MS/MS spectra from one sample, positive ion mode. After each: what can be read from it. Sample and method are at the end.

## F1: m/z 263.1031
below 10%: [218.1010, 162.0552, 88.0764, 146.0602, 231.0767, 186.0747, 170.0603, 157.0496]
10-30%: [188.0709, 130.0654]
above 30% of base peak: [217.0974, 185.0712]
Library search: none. Formula: undetermined. Small ions: 130.0654 C9H8N+, 88.0764 C4H10NO+. tR 30.3 min.

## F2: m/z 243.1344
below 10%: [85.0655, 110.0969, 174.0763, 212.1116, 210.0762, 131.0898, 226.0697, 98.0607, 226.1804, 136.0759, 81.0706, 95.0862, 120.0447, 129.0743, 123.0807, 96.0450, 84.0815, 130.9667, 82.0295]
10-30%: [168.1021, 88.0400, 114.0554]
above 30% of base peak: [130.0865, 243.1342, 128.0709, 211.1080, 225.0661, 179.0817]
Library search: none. Formula: undetermined. Small ions: 174.0763 C7H12NO4+, 130.0865 C6H12NO2+, 128.0709 C6H10NO2+, 114.0554 C5H8NO2+, 110.0969 C7H12N+. tR 30.3 min.

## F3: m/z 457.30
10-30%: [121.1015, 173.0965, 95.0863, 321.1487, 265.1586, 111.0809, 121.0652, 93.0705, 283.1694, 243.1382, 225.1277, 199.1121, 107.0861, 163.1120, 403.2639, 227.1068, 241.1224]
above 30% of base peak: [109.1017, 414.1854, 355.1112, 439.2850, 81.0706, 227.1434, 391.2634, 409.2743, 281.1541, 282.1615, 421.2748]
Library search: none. Formula: undetermined. Small ions: 163.1120 C11H15O+, 121.1015 C9H13+, 121.0652 C8H9O+, 111.0809 C7H11O+, 109.1017 C8H13+, 107.0861 C8H11+, 93.0705 C7H9+. tR 30.3 min.

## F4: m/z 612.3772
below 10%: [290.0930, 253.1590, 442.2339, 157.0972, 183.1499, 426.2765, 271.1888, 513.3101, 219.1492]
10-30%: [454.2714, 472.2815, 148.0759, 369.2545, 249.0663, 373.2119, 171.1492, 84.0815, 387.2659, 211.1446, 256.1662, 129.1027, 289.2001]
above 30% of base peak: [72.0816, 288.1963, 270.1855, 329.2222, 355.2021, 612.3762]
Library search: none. Formula: undetermined. Small ions: 171.1492 C9H19N2O+, 157.0972 C7H13N2O2+, 129.1027 C6H13N2O+. tR 30.3 min.

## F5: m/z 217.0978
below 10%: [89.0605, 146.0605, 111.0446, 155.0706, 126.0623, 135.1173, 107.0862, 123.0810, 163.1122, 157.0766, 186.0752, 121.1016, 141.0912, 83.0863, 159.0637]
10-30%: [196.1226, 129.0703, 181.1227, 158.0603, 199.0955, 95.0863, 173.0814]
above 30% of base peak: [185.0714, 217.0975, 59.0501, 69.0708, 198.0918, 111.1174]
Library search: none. Formula: undetermined. Small ions: 135.1173 C10H15+, 129.0703 C10H9+, 123.0810 C8H11O+, 111.1174 C8H15+, 111.0446 C6H7O2+, 107.0862 C8H11+. tR 30.4 min.

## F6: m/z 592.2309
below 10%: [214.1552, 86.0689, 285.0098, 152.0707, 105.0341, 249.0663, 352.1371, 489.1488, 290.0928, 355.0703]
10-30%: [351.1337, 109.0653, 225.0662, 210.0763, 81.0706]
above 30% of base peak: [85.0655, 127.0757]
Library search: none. Formula: undetermined. Small ions: 152.0707 C8H10NO2+, 127.0757 C7H11O2+, 109.0653 C7H9O+. tR 30.4 min.

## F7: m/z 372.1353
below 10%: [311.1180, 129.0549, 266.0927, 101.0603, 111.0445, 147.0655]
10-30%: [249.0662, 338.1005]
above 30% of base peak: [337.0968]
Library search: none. Formula: undetermined. Small ions: 129.0549 C6H9O3+. tR 30.4 min.

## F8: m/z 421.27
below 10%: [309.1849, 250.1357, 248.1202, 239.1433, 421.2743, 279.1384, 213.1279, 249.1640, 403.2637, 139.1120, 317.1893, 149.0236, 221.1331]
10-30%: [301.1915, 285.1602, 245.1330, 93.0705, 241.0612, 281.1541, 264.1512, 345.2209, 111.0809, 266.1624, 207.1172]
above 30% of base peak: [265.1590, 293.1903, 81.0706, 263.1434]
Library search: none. Formula: undetermined. Small ions: 139.1120 C9H15O+, 111.0809 C7H11O+, 93.0705 C7H9+. tR 30.4 min.

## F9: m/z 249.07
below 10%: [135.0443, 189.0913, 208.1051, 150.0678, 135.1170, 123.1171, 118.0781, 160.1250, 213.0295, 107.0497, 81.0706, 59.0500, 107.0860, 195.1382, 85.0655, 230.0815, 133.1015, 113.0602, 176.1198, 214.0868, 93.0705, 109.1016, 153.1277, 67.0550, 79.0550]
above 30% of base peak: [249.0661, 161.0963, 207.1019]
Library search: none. Formula: undetermined. Small ions: 133.1015 C10H13+, 107.0860 C8H11+, 107.0497 C7H7O+, 93.0705 C7H9+. tR 30.4 min.

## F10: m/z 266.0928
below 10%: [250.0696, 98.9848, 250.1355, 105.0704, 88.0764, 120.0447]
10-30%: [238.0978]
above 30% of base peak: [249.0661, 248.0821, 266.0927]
Probably not a sample metabolite as such: calcium adduct ion, CaC9H19N2O3Na+. Estimated probability 0.53. tR 30.4 min.

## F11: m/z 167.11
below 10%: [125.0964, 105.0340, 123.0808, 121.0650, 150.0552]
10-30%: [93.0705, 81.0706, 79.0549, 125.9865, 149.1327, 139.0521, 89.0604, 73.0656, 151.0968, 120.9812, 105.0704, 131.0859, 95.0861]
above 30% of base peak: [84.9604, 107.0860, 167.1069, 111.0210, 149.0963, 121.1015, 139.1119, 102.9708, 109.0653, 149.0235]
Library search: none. Formula: undetermined. tR 30.4 min.

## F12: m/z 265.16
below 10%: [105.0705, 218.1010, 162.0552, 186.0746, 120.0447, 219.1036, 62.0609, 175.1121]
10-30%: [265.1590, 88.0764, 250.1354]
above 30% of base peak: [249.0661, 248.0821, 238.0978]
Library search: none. Formula: undetermined. Small ions: 105.0705 C8H9+, 88.0764 C4H10NO+. tR 30.4 min.

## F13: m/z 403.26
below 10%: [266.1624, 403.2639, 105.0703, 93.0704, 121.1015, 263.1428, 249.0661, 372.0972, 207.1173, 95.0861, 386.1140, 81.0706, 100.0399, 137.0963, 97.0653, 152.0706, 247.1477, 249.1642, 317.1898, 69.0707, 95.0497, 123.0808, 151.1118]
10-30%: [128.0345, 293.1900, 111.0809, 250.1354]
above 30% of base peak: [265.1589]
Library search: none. Formula: undetermined. Small ions: 128.0345 C5H6NO3+, 121.1015 C9H13+, 111.0809 C7H11O+, 105.0703 C8H9+, 93.0704 C7H9+. tR 30.5 min.

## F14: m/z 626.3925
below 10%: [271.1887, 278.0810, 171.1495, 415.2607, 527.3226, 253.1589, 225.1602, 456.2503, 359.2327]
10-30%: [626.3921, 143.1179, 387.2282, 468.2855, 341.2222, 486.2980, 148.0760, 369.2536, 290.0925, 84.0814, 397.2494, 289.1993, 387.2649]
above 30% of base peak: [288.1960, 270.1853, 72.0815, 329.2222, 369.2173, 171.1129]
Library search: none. Formula: undetermined. Small ions: 171.1495 C9H19N2O+, 171.1129 C8H15N2O2+, 143.1179 C7H15N2O+, 84.0814 C5H10N+. tR 30.5 min.

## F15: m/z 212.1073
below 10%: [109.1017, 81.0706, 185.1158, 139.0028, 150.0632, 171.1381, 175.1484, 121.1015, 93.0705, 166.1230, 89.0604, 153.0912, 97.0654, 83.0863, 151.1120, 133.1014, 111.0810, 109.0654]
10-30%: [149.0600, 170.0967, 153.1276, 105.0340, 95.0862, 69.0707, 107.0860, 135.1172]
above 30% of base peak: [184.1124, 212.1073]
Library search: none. Formula: undetermined. Small ions: 170.0967 C12H12N+, 135.1172 C10H15+, 93.0705 C7H9+. tR 30.5 min.

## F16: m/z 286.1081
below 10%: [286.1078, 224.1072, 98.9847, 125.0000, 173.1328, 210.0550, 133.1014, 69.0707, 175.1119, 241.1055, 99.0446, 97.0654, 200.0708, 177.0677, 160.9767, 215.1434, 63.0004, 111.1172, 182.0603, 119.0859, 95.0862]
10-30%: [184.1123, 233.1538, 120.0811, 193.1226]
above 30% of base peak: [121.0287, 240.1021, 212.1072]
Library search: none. Formula: undetermined. Small ions: 133.1014 C10H13+, 120.0811 C8H10N+, 119.0859 C9H11+, 99.0446 C5H7O2+, 97.0654 C6H9O+. tR 30.5 min.

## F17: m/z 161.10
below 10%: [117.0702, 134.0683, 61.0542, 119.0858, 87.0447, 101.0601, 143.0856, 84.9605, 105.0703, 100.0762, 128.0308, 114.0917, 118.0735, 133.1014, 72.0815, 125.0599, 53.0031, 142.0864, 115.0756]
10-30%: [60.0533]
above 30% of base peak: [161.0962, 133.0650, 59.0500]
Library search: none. Formula: undetermined. tR 30.5 min.

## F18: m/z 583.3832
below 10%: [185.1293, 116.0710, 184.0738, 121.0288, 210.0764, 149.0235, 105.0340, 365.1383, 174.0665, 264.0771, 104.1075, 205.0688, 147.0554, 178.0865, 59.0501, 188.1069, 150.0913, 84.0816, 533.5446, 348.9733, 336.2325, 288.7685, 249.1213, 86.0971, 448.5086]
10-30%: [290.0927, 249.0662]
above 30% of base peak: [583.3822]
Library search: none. Formula: undetermined. Small ions: 150.0913 C9H12NO+, 116.0710 C5H10NO2+, 104.1075 C5H14NO+. tR 30.6 min.

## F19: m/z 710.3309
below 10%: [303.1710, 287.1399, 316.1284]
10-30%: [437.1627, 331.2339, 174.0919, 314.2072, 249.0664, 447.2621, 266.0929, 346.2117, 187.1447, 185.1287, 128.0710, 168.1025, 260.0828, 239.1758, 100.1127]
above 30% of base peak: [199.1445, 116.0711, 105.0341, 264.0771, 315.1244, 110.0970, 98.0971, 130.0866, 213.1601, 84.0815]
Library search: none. Formula: undetermined. Small ions: 168.1025 C9H14NO2+, 130.0866 C6H12NO2+, 128.0710 C6H10NO2+, 116.0711 C5H10NO2+, 110.0970 C7H12N+, 100.1127 C6H14N+, 98.0971 C6H12N+. tR 30.6 min.

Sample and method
Species: Aspergillus terreus
Mass spectrometer: Q Exactive
Title: FAC-MS A terreus
